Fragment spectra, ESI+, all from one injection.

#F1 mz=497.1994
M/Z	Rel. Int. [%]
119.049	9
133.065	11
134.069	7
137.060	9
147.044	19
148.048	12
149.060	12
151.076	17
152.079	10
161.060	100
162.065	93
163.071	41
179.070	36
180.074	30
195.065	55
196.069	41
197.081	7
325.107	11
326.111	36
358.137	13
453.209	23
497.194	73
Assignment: Neutral losses: CO2 to 453.209. Elutes at 4.4 min.

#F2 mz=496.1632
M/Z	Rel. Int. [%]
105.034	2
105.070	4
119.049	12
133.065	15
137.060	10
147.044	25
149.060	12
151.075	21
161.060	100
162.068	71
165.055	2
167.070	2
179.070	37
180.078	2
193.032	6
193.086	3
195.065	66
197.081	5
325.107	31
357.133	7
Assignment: Candidate ion formulas, none certain: C23H30NO9S+ (100% of fragment height). Assuming C23H30NO9S+: assigned ions: 357.133 C20H21O6+, 325.107 C19H17O5+, 197.081 C10H13O4+, 195.065 C10H11O4+, 193.032 C10H9O2S+, 179.070 C10H11O3+, 161.060 C10H9O2+, 151.075 C9H11O2+, 149.060 C9H9O2+, 147.044 C9H7O2+, 137.060 C8H9O2+, 133.065 C9H9O+, 119.049 C8H7O+. Elutes at 4.3 min.

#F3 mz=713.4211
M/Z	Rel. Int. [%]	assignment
84.081	6	C5H10N+
123.117	19	C9H15+
159.066	5	C7H11O4+
166.159	3
202.107	2
216.123	100	C10H18NO4+
242.139	4	C12H20NO4+
285.182	5	C14H25N2O4+
298.202	32	C16H28NO4+
324.220	2
499.302	17	C25H43N2O8+
581.386	2
713.423	39	C36H61N2O12+ precursor
Assignment: Tentative composition C36H61N2O12+. Elutes at 4.3 min.

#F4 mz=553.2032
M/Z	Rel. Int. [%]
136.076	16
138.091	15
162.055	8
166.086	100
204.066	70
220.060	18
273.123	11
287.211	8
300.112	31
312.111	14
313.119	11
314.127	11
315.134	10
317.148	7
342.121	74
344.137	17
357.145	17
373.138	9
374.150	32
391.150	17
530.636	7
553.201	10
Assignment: Tentative composition C28H34NaO10+. Another ion of the same compound would help confirm this. Elutes at 4.4 min.

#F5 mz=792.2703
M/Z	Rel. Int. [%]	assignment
85.029	17	C4H5O2+
127.039	13	C6H7O3+
133.029	25	C8H5O2+
137.060	15	C8H9O2+
163.075	16	C10H11O2+
165.055	29	C9H9O3+
167.070	18	C9H11O3+
177.055	41	C10H9O3+
183.065	15	C9H11O4+
189.039	16	C7H9O6+
191.070	87	C11H11O3+
195.065	100	C10H11O4+
197.082	23	C10H13O4+
203.070	16	C12H11O3+
213.076	52	C10H13O5+
229.086	25	C14H13O3+
233.081	33	C13H13O4+
257.081	20	C15H13O4+
275.091	14	C15H15O5+
314.139	65	C18H20NO4+
345.134	25	C19H21O6+
379.102	13	C18H19O9+
Assignment: Tentative composition C37H46NO18+. Elutes at 4.3 min.

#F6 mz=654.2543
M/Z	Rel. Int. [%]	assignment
81.034	4
121.065	10	C8H9O+
137.060	100	C8H9O2+
143.049	3
161.060	6	C10H9O2+
163.076	7	C10H11O2+
164.071	6	C9H10NO2+
175.075	43	C11H11O2+
177.091	3
187.075	19	C12H11O2+
203.072	3
205.086	24	C12H13O3+
259.097	3
279.102	4
299.127	4
311.128	22	C19H19O4+
338.141	4
340.154	4
368.153	4
492.203	49	C28H30NO7+ (C6H10O5 lost)
492.270	3
654.259	4	C34H40NO12+ precursor
Assignment: Tentative composition C34H40NO12+. Elutes at 4.5 min.

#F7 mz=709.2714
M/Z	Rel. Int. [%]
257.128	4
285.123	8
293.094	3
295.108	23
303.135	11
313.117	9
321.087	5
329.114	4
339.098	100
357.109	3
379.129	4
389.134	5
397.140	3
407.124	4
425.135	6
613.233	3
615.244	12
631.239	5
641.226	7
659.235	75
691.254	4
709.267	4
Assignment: Candidate ion formulas, none certain: C35H41N4O12+ (89% of fragment height). Elutes at 4.5 min.

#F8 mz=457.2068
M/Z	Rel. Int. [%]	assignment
81.071	12	C6H9+
85.029	8	C4H5O2+
86.097	7
93.070	5	C7H9+
105.019	6	C3H5O4+
109.029	6	C6H5O2+
109.065	100	C7H9O+
109.102	4	C8H13+
127.039	16	C6H7O3+
133.102	13	C10H13+
135.081	6	C9H11O+
145.050	4
149.133	6	C11H17+
153.091	8	C9H13O2+
167.143	6	C11H19O+
173.133	13	C13H17+
191.143	38	C13H19O+
198.026	4
209.154	24	C13H21O2+
285.193	4
412.145	6
413.180	6	C20H29O9+ (C2H4O lost)
Assignment: Likely formula C22H32O10 ([M+H]+, ion C22H33O10+). Elutes at 4.4 min.
Chance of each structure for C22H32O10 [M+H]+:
  CC1=CC(=O)CC(C)(C)C1C=CC(C)OC1OC(COC(=O)CC(=O)O)C(O)C(O)C1O (in silico): 0.08
  CC(=O)C=CC1=C(C)CC(OC2OC(COC(=O)CC(=O)O)C(O)C(O)C2O)CC1(C)C (in silico): 0.04
  other: 0.88

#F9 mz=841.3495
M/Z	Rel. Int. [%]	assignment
166.086	44	C9H12NO2+
204.066	29	C11H10NO3+
299.139	19	C17H19N2O3+
315.134	31	C17H19N2O4+
325.119	27	C18H17N2O4+
337.118	67	C19H17N2O4+
357.144	20	C19H21N2O5+
369.144	11	C20H21N2O5+
401.135	13	C20H21N2O7+
446.212	11	C31H28NO2+
464.220	47
472.189	9
490.197	100	C27H28N3O6+
522.224	29	C28H32N3O7+
611.250	14	C33H39O11+
626.271	30	C32H40N3O10+
629.262	13
647.272	33
652.250	70	C33H38N3O11+ (C8H15NO4 lost)
679.299	10	C35H43N4O10+ (C6H10O5 lost)
684.276	22	C34H42N3O12+ (C7H11NO3 lost)
809.318	11
Assignment: Tentatively COC(=O)C1C(=O)c2c([nH]c(Cc3[nH]c(C=O)c(C)c3CCOC3OC(CO)C(O)C(O)C3O)c2C)C1c1[nH]c(CC2NC(=O)C(C(O)CO)=C2C)c(C)c1CCC(=O)O or a related isomer (C41H52N4O15, [M+H]+). Elutes at 4.6 min.
Chance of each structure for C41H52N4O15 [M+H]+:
  COC(=O)C1C(=O)c2c([nH]c(Cc3[nH]c(C=O)c(C)c3CCOC3OC(CO)C(O)C(O)C3O)c2C)C1c1[nH]c(CC2NC(=O)C(C(O)CO)=C2C)c(C)c1CCC(=O)O: 0.67
  other: 0.33

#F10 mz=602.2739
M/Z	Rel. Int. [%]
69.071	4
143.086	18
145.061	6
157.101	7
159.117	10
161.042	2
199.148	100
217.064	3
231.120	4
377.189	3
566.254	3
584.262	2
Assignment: Fragments with one fitting formula: 159.117 C12H15+, 157.101 C12H13+, 145.061 C5H9N2O3+, 143.086 C11H11+. Elutes at 4.3 min.

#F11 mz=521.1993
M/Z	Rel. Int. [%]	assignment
63.973	3
81.071	5	C6H9+
85.029	3	C4H5O2+
89.861	3
105.070	4	C8H9+
121.102	3	C9H13+
127.039	6	C6H7O3+
145.049	4	C6H9O4+
161.132	12	C12H17+
162.136	13
202.166	5
219.173	6	C13H24NaO+
220.178	8
231.050	4	C9H11O7+
271.044	3
289.055	6
312.986	4
435.199	8	C21H32NaO8+ (C3H2O3 lost)
459.198	3
477.208	29	C23H34NaO9+ (CO2 lost)
503.191	6
521.200	100	C24H34NaO11+ precursor
Assignment: Tentative composition C24H34NaO11+. Elutes at 4.7 min.

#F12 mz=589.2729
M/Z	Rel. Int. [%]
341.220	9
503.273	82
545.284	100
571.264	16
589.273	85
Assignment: Candidate ion formulas, none certain: C28H42N2NaO10+ (100% of fragment height); C23H46N2O13P+ (100% of fragment height). Neutral losses: H2O to 571.264, CO2 to 545.284, C3H2O3 to 503.273. Elutes at 4.5 min.

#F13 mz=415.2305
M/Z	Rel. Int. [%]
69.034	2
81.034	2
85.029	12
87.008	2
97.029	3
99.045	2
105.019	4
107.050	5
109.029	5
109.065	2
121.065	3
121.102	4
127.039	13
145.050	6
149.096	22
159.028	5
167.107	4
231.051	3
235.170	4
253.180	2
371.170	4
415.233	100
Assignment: Fragments with one fitting formula: 167.107 C10H15O2+, 149.096 C10H13O+, 145.050 C6H9O4+, 127.039 C6H7O3+, 121.102 C9H13+, 121.065 C8H9O+, 109.065 C7H9O+, 109.029 C6H5O2+, 107.050 C7H7O+, 105.019 C3H5O4+, 99.045 C5H7O2+, 97.029 C5H5O2+, 85.029 C4H5O2+. Elutes at 4.5 min.

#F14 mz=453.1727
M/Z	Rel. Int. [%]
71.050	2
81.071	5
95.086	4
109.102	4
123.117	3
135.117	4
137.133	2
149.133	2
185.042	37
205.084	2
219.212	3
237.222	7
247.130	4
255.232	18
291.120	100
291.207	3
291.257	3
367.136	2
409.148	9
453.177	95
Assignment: Candidate ion formulas, none certain: C20H30NaO10+ (81% of fragment height). Neutral losses: C6H10O5 to 291.120. Elutes at 4.6 min.

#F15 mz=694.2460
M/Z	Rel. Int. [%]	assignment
294.087	4
323.091	4	C19H15O5+
324.098	8
325.105	4
337.089	16
340.102	3
349.091	2
364.118	3
379.138	6	C19H23O8+
380.147	30	C20H23NNaO5+
411.061	2
456.140	4
486.151	11	C23H27NaO10+•
487.157	12	C23H28NaO10+
488.169	19	C26H27NNaO7+
560.585	2
650.221	100	C32H37NNaO12+ (C2H4O lost)
694.248	49	C34H41NNaO13+ precursor
Assignment: Likely formula C34H41NO13 ([M+Na]+, ion C34H41NNaO13+). Another ion of the same compound would help confirm this. Elutes at 4.6 min.

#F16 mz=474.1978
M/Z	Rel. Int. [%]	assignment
85.029	8	C4H5O2+
97.029	5	C5H5O2+
105.019	5	C3H5O4+
109.029	3
127.039	10	C6H7O3+
145.050	6	C6H9O4+
151.076	34	C9H11O2+
159.029	3
175.075	4
191.107	100	C12H15O2+
209.117	13	C12H17O3+
217.086	5	C13H13O3+
231.050	2
233.117	3
Assignment: Tentative composition C21H32NO11+. Elutes at 4.4 min.

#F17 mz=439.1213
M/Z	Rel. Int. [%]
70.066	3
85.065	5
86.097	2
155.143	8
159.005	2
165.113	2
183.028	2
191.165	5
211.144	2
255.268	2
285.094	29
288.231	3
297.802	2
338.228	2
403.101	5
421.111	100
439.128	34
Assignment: Neutral losses: H2O to 421.111. Fragments with one fitting formula: 155.143 C10H19O+, 85.065 C5H9O+. Elutes at 4.4 min.

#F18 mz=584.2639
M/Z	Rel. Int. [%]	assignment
117.070	3
130.050	2
143.085	16	C11H11+
145.061	4	C5H9N2O3+
157.101	6	C12H13+
159.117	13	C12H15+
199.148	100	C15H19+
217.064	6
231.120	4	C15H19S+
348.124	2
566.254	5	C27H40N3O8S+ (H2O lost)
584.263	9	C27H42N3O9S+ precursor
Assignment: Tentative composition C27H42N3O9S+. Elutes at 4.4 min.

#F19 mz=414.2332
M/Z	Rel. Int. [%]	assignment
57.034	6	C3H5O+
61.029	8	C2H5O2+
69.034	13	C4H5O+
73.029	57	C3H5O2+
85.029	78	C4H5O2+
91.040	6	C3H7O3+
97.029	46	C5H5O2+
99.045	4
103.039	3
109.029	6	C6H5O2+
115.039	41	C5H7O3+
127.039	39	C6H7O3+
133.050	58	C5H9O4+
145.050	100	C6H9O4+
150.076	7	C5H12NO4+
163.060	34	C6H11O5+
199.060	3
223.061	9	C11H11O5+ (C6H25NO5 lost)
241.070	12
259.081	12
265.165	4
277.092	3
Assignment: Tentatively hexyl 6-O-pentopyranosylhexopyranoside, CCCCCCOC1OC(COC2OCC(O)C(O)C2O)C(O)C(O)C1O or a related isomer (C17H32O10, [M+NH4]+). Elutes at 4.4 min.
Chance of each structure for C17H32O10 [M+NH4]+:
  hexyl 6-O-pentopyranosylhexopyranoside, CCCCCCOC1OC(COC2OCC(O)C(O)C2O)C(O)C(O)C1O: 0.42
  1-Hexanol arabinosylglucoside, CCCCCCOC1OC(COC2OC(CO)C(O)C2O)C(O)C(O)C1O: 0.09
  other: 0.49

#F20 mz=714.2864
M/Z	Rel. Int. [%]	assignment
136.076	5	C8H10NO+
138.091	4
150.091	6	C9H12NO+
166.086	30	C9H12NO2+
325.117	4
335.102	9	C19H15N2O4+
337.118	6	C19H17N2O4+
339.133	7	C19H19N2O4+
341.114	14	C18H17N2O5+
353.113	33	C19H17N2O5+
354.121	7
355.129	30	C19H19N2O5+
367.129	80	C20H19N2O5+
460.186	15	C26H26N3O5+
470.172	4
488.182	69	C27H26N3O6+
492.215	5
502.199	3
506.193	31	C27H28N3O7+
520.208	50	C28H30N3O7+ (C7H14O6 lost)
650.234	13	C33H36N3O11+ (C2H8O2 lost)
682.260	100	C34H40N3O12+ (CH4O lost)
Assignment: Likely formula C35H43N3O13 ([M+H]+, ion C35H44N3O13+). Elutes at 4.5 min.

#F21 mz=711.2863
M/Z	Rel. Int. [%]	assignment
257.129	4	C15H17N2O2+
275.139	5	C15H19N2O3+
285.124	18	C16H17N2O3+
297.123	17	C17H17N2O3+
303.134	36	C16H19N2O4+
313.118	56	C17H17N2O4+
321.145	5	C16H21N2O5+
323.103	5	C18H15N2O4+
341.113	90	C18H17N2O5+
359.124	4	C18H19N2O6+
373.139	100	C19H21N2O6+
399.156	9	C21H23N2O6+
427.150	13	C22H23N2O7+
615.247	5	C33H35N4O8+ (C2H8O4 lost)
617.261	9
633.256	14	C33H37N4O9+ (C2H6O3 lost)
643.241	10	C34H35N4O9+ (CH8O3 lost)
661.250	72	C34H37N4O10+ (CH6O2 lost)
675.266	7	C35H39N4O10+ (2 H2O lost)
679.260	22	C34H39N4O11+ (CH4O lost)
693.276	38	C35H41N4O11+ (H2O lost)
711.286	7	C35H43N4O12+ precursor
Assignment: Tentative composition C35H43N4O12+. Elutes at 4.7 min.

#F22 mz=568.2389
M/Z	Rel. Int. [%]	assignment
85.029	3
161.060	4	C10H9O2+
167.070	100	C9H11O3+
175.075	22	C11H11O2+
179.070	14	C10H11O3+
187.075	11	C12H11O2+
191.070	15	C11H11O3+
193.086	4
199.076	4	C13H11O2+
205.086	7	C12H13O3+
217.086	4	C13H13O3+
281.117	4
302.231	3
309.112	9	C19H17O4+
321.112	5
326.115	3
339.123	3
341.138	25	C20H21O5+
344.124	3
353.138	10
359.149	13	C20H23O6+
371.149	13	C21H23O6+ (C6H15NO6 lost)
Assignment: Tentatively Scorzonoside, COc1cc(C2Oc3c(OC)cc(C=CCO)cc3C2CO)cc(OC)c1OC1OC(CO)C(O)C(O)C1O or a related isomer (C27H34O12, [M+NH4]+). Elutes at 4.4 min.
Chance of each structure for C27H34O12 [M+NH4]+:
  Scorzonoside, COc1cc(C2Oc3c(OC)cc(C=CCO)cc3C2CO)cc(OC)c1OC1OC(CO)C(O)C(O)C1O: 0.13
  COc1cc(C2Oc3c(OC)cc(C=CCO)cc3C2COC2OC(CO)C(O)C(O)C2O)cc(OC)c1O: 0.04
  other: 0.83

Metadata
Species named by the depositors: Viridiplantae
MS platform: Orbitrap Fusion
Setting: botanical garden, adult live plants
Title: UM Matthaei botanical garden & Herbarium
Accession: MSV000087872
